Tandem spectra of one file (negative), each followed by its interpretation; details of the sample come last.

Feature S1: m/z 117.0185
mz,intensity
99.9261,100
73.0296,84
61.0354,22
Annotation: Best ion formula, uncertain: C4H5O4-. Eluted at 149 s. CE 30.

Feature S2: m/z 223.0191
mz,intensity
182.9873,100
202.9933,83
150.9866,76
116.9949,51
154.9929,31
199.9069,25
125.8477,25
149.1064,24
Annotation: Candidate ion formulas, none certain: C9H7N2O3S- (score 0.23, explains 60%); C5H7N2O8- (score 0.20, explains 73%); C7H12O4PS- (score 0.09, explains 60%). Eluted at 149 s. CE 30.

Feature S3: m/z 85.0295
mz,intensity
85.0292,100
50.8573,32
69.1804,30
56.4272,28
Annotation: Best ion formula, uncertain: C4H5O2-. Possibly formed in the source. Eluted at 160 s. CE 30.

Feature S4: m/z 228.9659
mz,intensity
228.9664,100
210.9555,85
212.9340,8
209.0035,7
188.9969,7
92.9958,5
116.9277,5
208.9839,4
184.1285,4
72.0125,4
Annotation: Reads as inorganic or metal-containing ion. Eluted at 174 s. CE 30.

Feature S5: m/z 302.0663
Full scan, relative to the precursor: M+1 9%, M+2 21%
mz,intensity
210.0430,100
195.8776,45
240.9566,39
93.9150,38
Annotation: Reads as inorganic or metal-containing ion. Eluted at 187 s. CE 30.

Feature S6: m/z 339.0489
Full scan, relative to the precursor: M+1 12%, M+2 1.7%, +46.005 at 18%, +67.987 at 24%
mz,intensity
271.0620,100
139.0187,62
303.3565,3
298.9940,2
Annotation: Candidate ion formulas, none certain: C18H11O7- (score 0.33, explains 77%). Eluted at 251 s. CE 30.

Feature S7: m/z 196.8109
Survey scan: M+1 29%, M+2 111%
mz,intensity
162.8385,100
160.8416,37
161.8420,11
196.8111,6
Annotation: Reads as inorganic or metal-containing ion. Eluted at 258 s. CE 30.

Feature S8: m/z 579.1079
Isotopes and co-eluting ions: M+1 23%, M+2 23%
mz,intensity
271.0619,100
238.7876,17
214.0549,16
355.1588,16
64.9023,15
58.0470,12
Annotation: Candidate ion formulas, none certain: C29H24O11P- (score 0.22, explains 61%). Eluted at 259 s. CE 30.

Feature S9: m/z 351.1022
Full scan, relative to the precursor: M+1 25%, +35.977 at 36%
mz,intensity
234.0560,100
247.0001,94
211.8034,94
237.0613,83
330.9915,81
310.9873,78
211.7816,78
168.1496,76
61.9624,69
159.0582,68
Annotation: Tentatively CC(O)C(NS(=O)(=O)c1cccc2c(N(C)C)cccc12)C(=O)O (C16H20N2O5S, [M-H]-). Some main peaks are unassigned, so the spectrum may be mixed. Eluted at 261 s. CE 30.

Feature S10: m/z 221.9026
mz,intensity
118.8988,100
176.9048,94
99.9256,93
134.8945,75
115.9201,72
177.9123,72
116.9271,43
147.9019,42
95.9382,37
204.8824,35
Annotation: Reads as inorganic or metal-containing ion. The spectrum may be mixed. Eluted at 261 s. CE 30.

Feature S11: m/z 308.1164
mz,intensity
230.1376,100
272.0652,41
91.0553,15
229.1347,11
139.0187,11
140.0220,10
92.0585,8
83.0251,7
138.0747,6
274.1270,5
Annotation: Best ion formula, uncertain: C15H19N2O3S-. The selected precursor is its M+1 isotope peak. The spectrum may be mixed. Eluted at 262 s. CE 30.

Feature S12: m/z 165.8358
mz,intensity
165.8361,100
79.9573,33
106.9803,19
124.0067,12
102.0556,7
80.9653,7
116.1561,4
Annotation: Reads as inorganic or metal-containing ion. The spectrum may be mixed. Eluted at 264 s. CE 30.

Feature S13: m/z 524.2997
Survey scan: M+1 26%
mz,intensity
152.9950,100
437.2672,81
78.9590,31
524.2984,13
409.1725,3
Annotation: Likely the lipid LPS 18:0 (C24H48NO9P, [M-H]-). Eluted at 266 s. CE 30.
Assigned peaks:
78.9590 = O3P-
152.9950 = C3H6O5P-
437.2672 = C21H42O7P- (C3H5NO2 lost)
524.2984 = C24H47NO9P- precursor

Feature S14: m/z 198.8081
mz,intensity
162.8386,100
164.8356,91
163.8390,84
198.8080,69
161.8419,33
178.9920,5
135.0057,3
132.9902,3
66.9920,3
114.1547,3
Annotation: Reads as inorganic or metal-containing ion. Eluted at 270 s. CE 30.

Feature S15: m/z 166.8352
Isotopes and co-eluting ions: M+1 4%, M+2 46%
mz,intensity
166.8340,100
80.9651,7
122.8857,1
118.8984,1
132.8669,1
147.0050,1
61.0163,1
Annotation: Reads as inorganic or metal-containing ion. Eluted at 271 s. CE 30.

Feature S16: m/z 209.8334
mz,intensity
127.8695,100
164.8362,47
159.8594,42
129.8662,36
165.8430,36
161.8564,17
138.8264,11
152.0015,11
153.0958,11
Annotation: Reads as inorganic or metal-containing ion. Eluted at 273 s. CE 30.

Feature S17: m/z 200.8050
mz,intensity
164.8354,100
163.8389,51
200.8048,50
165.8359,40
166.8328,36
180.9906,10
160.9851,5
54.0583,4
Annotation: Reads as inorganic or metal-containing ion. Eluted at 273 s. CE 30.

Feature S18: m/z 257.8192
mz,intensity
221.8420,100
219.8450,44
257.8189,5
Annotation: Reads as inorganic or metal-containing ion. This scan alone may not settle the call. Eluted at 274 s. CE 30.

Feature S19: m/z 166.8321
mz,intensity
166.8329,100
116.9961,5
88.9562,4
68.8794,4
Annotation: Reads as inorganic or metal-containing ion. This scan alone may not settle the call. Eluted at 276 s. CE 30.

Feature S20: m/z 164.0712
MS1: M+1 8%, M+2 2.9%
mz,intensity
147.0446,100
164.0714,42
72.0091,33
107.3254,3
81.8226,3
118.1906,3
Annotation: [M-H]- of C9H11NO2: Phenylalanine, NC(Cc1ccccc1)C(=O)O. Eluted at 283 s. CE 30.
Ranked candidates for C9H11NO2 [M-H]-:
Phenylalanine, NC(Cc1ccccc1)C(=O)O 97%
something else 3%
Assigned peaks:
72.0091 = C2H2NO2- (C7H8 lost)
147.0446 = C9H7O2- (NH3 lost)
164.0714 = C9H10NO2- precursor

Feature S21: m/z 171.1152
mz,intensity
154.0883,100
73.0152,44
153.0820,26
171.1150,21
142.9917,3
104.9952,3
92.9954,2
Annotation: Precursor loses NH3 to 154.0883. Eluted at 290 s. CE 30.

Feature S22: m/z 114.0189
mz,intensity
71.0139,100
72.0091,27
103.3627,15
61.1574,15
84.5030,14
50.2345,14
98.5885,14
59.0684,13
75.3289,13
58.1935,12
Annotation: Likely formula C4H5NO3 ([M-H]-, ion C4H4NO3-). Eluted at 298 s. CE 30.
Ranked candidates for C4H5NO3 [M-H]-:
4-oxoazetidine-2-carboxylic acid, O=C1CC(C(=O)O)N1 45%
1H-pyrrole-2,3,5-triol, Oc1cc(O)c(O)[nH]1 12%
something else 43%
Assigned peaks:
71.0139 = C3H3O2- (HNCO lost)
72.0091 = C2H2NO2- (C2H2O lost)

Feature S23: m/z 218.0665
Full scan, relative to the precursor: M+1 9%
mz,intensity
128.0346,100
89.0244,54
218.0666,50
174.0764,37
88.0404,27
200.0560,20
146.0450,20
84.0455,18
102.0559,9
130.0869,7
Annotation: Tentatively N-lactoylglutamic acid, CC(O)C(=O)NC(CCC(=O)O)C(=O)O (C8H13NO6, [M-H]-). Likely class: Carboxylic acids and derivatives. Eluted at 300 s. CE 30.
Ranked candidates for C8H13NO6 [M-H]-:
N-lactoylglutamic acid, CC(O)C(=O)NC(CCC(=O)O)C(=O)O 54%
2-[(2-methoxyacetyl)amino]pentanedioic acid, COCC(=O)NC(CCC(=O)O)C(=O)O 14%
something else 32%
Assigned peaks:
84.0455 = C4H6NO-
88.0404 = C3H6NO2-
89.0244 = C3H5O3-
102.0559 = C4H8NO2-
128.0346 = C5H6NO3- (C3H6O3 lost)
130.0869 = C6H12NO2- (C2O4 lost)
146.0450 = C5H8NO4- (C3H4O2 lost)
174.0764 = C7H12NO4- (CO2 lost)
200.0560 = C8H10NO5- (H2O lost)
218.0666 = C8H12NO6- precursor

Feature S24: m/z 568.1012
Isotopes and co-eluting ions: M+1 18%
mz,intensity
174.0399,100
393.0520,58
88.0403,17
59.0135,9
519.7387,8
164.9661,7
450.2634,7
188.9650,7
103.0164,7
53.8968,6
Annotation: Unassigned. Eluted at 301 s. CE 30.

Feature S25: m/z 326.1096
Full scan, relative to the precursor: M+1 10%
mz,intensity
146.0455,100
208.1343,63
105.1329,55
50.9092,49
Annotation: Best ion formula, uncertain: C11H20NO10-. This ion alone may not settle the call. Some main peaks are unassigned, so the spectrum may be mixed. Eluted at 315 s. CE 30.

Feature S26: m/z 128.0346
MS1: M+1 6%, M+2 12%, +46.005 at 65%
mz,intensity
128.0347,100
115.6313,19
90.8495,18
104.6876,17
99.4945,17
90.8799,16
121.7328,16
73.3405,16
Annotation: The ion is C5H6NO3-. This scan alone may not settle the call. Some main peaks are unassigned, so the spectrum may be mixed. Eluted at 316 s. CE 30.

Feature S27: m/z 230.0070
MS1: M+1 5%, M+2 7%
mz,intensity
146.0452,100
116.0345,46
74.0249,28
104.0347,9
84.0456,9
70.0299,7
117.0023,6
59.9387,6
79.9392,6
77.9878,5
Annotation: Unassigned. Eluted at 318 s. CE 30.

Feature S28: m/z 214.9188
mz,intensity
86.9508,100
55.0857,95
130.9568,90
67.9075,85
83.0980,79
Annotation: Reads as inorganic or metal-containing ion. Eluted at 322 s. CE 30.

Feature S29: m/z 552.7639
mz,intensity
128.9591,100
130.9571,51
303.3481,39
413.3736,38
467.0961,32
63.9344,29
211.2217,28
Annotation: Reads as inorganic or metal-containing ion. This scan alone may not settle the call. Eluted at 327 s. CE 30.

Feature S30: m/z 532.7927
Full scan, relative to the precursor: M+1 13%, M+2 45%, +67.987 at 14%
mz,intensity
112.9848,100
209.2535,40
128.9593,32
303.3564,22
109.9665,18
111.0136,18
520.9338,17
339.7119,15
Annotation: Reads as inorganic or metal-containing ion. Eluted at 331 s. CE 30.

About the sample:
Mass spectrometer: Thermo Q Exactive HF hybrid Orbitrap
Run type: pooled QC
Run details: material: HEK cells; chromatography: HILIC; XBridge BEH Amide (100 x 2.1mm,2.5um)
Study: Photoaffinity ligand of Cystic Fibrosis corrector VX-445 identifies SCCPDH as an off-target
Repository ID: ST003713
